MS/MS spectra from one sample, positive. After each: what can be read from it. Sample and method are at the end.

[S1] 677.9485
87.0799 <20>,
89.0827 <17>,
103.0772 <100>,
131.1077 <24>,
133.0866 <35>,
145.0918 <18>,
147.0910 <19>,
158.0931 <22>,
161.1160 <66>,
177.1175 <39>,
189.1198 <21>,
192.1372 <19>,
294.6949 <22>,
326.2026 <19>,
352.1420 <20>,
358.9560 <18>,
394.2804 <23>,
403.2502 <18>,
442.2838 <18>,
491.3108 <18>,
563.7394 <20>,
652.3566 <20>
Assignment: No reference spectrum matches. No confident formula. Small ions: 103.0772 C5H11O2+. RT = 5.6 min

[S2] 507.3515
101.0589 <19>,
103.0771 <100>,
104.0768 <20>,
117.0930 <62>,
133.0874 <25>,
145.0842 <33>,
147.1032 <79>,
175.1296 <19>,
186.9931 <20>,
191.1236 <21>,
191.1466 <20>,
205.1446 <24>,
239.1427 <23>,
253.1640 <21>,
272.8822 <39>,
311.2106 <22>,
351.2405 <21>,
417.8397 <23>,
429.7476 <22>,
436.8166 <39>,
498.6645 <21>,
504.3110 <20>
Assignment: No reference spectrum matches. No confident formula. Small ions: 117.0930 C6H13O2+, 103.0771 C5H11O2+. RT = 5.3 min

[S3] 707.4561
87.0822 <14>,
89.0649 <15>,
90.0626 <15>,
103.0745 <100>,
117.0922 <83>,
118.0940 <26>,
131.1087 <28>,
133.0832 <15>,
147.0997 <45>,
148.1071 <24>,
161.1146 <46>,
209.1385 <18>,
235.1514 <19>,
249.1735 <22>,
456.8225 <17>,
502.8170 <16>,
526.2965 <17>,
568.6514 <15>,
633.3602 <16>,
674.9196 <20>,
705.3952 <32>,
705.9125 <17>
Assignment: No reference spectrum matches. No confident formula. Small ions: 131.1087 C7H15O2+, 87.0822 C5H11O+. RT = 5.2 min

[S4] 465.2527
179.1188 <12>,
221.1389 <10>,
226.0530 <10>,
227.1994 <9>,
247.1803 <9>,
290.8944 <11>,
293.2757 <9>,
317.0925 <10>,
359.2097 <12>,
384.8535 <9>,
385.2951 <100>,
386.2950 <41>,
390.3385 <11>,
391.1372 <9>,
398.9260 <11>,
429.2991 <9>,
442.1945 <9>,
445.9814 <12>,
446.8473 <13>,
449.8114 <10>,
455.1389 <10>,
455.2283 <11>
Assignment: Tentative composition C20H42NaO8S+. A better scan would help confirm this. Much of the strong signal is not assigned to this ion. RT = 6.2 min

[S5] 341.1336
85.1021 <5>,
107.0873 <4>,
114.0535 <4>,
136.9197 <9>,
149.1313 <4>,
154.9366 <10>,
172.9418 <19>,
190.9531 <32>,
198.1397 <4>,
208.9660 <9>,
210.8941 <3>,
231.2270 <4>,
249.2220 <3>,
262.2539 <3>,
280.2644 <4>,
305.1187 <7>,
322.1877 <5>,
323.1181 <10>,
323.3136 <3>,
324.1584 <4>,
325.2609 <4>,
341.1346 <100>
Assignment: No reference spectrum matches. No confident formula. Small ions: 107.0873 C8H11+, 85.1021 C6H13+. RT = 5.4 min

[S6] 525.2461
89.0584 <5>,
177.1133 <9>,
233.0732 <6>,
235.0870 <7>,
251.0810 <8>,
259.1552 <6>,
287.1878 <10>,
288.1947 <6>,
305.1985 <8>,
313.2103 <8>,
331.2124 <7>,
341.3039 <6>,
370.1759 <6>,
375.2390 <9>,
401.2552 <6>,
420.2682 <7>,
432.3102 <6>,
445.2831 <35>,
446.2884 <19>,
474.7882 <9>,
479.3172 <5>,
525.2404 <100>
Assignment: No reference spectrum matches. Formula candidates: C23H42O11P+, score 0.19. Small ions: 89.0584 C4H9O2+. Often a marker: 89.0584 (polyethylene glycol unit); isomers are possible. RT = 6.3 min

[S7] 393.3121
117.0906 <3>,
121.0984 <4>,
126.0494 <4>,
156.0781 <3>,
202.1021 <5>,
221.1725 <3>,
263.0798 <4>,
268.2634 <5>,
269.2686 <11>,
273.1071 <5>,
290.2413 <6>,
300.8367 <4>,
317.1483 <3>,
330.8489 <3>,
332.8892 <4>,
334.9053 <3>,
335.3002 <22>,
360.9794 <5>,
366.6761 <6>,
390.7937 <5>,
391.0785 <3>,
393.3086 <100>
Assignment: Tentative composition C21H42N2NaO3+. A better scan would help confirm this. RT = 5.2 min

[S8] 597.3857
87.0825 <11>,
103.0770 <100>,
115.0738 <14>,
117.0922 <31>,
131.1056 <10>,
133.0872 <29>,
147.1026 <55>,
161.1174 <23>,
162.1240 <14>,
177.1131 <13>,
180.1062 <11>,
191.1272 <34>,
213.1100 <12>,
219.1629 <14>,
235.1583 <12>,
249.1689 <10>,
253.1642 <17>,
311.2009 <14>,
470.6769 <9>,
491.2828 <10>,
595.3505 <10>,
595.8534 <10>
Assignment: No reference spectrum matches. No confident formula. RT = 5.3 min

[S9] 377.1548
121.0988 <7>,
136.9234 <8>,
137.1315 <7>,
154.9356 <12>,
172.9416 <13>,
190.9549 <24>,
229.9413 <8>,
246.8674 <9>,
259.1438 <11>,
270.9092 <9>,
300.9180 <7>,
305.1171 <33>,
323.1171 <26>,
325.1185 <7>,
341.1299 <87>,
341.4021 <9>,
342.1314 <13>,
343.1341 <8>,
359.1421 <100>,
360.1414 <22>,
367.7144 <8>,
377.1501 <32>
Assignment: Tentative composition C22H21N2O4+. A better scan would help confirm this. RT = 5.4 min.
Possible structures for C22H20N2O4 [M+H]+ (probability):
  0.24 2,5-bis(4-methylanilino)terephthalic acid, Cc1ccc(Nc2cc(C(=O)O)c(Nc3ccc(C)cc3)cc2C(=O)O)cc1
  0.06 2,5-bis(2-methylanilino)terephthalic acid, Cc1ccccc1Nc1cc(C(=O)O)c(Nc2ccccc2C)cc1C(=O)O
  0.70 something else

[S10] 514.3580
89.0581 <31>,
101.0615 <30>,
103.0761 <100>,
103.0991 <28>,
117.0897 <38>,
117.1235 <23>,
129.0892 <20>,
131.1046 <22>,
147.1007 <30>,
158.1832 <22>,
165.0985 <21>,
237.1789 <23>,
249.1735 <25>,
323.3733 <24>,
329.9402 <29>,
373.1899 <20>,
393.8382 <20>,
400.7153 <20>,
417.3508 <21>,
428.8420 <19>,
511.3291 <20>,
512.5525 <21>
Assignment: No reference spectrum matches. No confident formula. Small ions: 103.0991 C3H11N4+, 101.0615 C5H9O2+, 89.0581 C4H9O2+. Often a marker: 89.0581 (polyethylene glycol unit); isomers are possible. RT = 5.6 min

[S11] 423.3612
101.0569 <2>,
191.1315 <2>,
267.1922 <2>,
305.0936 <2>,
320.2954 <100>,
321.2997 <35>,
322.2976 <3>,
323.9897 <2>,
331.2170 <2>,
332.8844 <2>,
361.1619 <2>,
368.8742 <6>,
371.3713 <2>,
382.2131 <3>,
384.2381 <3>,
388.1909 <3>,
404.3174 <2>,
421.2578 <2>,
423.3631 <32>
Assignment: Tentative composition C25H47N2O3+. A better scan would help confirm this. RT = 5.6 min.
Possible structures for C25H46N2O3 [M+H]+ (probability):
  0.28 CCCCCC=CCC=CCCCCCCCC(=O)NCCC[N+](C)(C)CC(=O)[O-]
  0.72 something else

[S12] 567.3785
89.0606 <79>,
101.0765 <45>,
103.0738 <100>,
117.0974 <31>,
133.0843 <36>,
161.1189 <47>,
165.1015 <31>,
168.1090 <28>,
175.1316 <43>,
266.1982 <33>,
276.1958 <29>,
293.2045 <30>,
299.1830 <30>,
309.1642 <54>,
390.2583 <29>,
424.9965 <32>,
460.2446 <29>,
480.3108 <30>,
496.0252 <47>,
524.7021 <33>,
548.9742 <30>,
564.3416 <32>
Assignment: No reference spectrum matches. No confident formula. Small ions: 89.0606 C4H9O2+. Often a marker: 89.0606 (polyethylene glycol unit); isomers are possible. RT = 5.8 min

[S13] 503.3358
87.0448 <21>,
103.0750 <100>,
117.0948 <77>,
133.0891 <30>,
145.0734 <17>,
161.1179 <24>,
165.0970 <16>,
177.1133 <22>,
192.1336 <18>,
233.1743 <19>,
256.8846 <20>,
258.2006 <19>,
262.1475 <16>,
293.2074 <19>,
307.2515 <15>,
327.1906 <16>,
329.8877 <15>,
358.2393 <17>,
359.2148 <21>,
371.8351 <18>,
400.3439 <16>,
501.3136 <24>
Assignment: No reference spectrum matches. No confident formula. Small ions: 87.0448 C4H7O2+. RT = 5.6 min

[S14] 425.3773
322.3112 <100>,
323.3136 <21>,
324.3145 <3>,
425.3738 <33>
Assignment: [M+H]+ of C25H48N2O3; a weak lead is CCCCCCCCC=CCCCCCCCC(=O)NCCC[N+](C)(C)CC(=O)[O-] or something close to it. RT = 6.0 min.
Possible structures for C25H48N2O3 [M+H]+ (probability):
  0.69 CCCCCCCCC=CCCCCCCCC(=O)NCCC[N+](C)(C)CC(=O)[O-]
  0.31 something else

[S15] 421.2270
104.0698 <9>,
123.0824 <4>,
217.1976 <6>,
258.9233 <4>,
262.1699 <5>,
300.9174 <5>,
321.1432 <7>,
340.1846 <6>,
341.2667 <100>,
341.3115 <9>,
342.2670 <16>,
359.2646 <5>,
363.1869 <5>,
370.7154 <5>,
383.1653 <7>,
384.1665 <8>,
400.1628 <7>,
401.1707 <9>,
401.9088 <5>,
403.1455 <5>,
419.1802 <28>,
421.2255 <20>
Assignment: Ion C18H38NaO7S+, likely [M+Na]+ of C18H38O7S; structure open. Class: Organic sulfuric acids and derivatives. A better scan would help confirm this. RT = 6.1 min.
Possible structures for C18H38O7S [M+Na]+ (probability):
  0.44 2-[2-(2-dodecoxyethoxy)ethoxy]ethyl hydrogen sulfate, CCCCCCCCCCCCOCCOCCOCCOS(=O)(=O)O
  0.56 something else

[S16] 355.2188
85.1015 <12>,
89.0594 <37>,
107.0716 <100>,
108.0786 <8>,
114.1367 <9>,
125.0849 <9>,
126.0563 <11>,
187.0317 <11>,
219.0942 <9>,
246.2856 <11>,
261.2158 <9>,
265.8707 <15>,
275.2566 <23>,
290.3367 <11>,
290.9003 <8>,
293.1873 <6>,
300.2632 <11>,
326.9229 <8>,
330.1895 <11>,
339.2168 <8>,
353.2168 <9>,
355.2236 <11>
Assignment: [M+H]+ of C16H34O6S; a weak lead is 2-(2-dodecoxyethoxy)ethyl hydrogen sulfate, CCCCCCCCCCCCOCCOCCOS(=O)(=O)O or something close to it. A better scan would help confirm this. RT = 6.1 min.
Possible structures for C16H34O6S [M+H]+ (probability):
  0.56 2-(2-dodecoxyethoxy)ethyl hydrogen sulfate, CCCCCCCCCCCCOCCOCCOS(=O)(=O)O
  0.44 something else

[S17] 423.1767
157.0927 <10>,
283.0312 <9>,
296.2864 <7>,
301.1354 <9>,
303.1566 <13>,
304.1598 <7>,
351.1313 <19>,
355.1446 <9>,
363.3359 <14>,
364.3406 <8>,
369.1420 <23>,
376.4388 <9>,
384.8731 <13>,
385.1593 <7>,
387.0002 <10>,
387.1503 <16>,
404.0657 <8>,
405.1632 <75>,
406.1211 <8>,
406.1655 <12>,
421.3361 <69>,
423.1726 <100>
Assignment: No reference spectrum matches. No confident formula. Losses from the precursor: H2O to 405.1632, 3 H2O to 369.1420. RT = 5.8 min

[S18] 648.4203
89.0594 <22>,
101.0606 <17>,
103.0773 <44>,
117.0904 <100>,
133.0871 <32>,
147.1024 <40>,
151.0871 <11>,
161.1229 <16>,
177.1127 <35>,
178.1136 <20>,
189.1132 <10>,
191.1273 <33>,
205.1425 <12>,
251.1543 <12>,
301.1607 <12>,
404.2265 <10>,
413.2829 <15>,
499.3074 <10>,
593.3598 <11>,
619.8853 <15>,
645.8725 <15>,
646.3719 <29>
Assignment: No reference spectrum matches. No confident formula. Small ions: 103.0773 C5H11O2+, 89.0594 C4H9O2+. Often a marker: 89.0594 (polyethylene glycol unit); isomers are possible. RT = 5.4 min

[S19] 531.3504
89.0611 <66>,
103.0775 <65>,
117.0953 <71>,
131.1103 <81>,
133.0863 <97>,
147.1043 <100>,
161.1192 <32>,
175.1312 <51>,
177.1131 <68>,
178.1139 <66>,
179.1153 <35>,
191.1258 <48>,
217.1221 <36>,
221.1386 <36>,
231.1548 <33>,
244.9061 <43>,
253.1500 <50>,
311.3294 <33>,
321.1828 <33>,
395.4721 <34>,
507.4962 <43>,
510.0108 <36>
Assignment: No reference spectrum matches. No confident formula. Small ions: 89.0611 C4H9O2+. Often a marker: 89.0611 (polyethylene glycol unit); isomers are possible. RT = 5.4 min

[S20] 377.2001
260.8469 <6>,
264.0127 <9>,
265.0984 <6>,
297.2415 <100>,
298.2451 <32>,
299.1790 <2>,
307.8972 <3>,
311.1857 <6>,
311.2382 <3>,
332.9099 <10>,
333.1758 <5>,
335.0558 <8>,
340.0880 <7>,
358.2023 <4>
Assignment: Tentative composition C16H34NaO6S+. A better scan would help confirm this. RT = 6.0 min.
Possible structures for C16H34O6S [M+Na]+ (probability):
  0.30 2-(2-dodecoxyethoxy)ethyl hydrogen sulfate, CCCCCCCCCCCCOCCOCCOS(=O)(=O)O
  0.70 something else

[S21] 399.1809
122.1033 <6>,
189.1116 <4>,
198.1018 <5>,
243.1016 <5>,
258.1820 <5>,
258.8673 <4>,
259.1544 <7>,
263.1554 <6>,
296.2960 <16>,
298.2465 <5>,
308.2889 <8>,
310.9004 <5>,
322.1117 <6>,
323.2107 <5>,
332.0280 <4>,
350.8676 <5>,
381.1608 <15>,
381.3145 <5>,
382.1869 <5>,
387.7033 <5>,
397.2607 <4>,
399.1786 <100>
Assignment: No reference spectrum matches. No confident formula. RT = 6.0 min

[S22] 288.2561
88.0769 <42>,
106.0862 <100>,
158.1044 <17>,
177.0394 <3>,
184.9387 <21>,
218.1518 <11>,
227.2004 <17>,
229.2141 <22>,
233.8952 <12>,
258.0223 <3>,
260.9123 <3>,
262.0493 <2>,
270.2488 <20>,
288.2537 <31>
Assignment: [M+H]+ of C16H33NO3; a weak lead is Lauryl diethanolamide, CCCCCCCCCCCC(=O)N(CCO)CCO or something close to it. Class: Fatty Acyls. A better scan would help confirm this. RT = 5.2 min.
Possible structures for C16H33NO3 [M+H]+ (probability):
  0.31 Lauryl diethanolamide, CCCCCCCCCCCC(=O)N(CCO)CCO
  0.69 something else

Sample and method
Organism or sample type: Homo sapiens
Instrument: maXis
Material: facial skin swab
Extract: ethanol-water 1:1
Clinical group: healthy
Method: C18 reverse phase, ESI positive, maXis
Title: Shiseido skin samples
Accession: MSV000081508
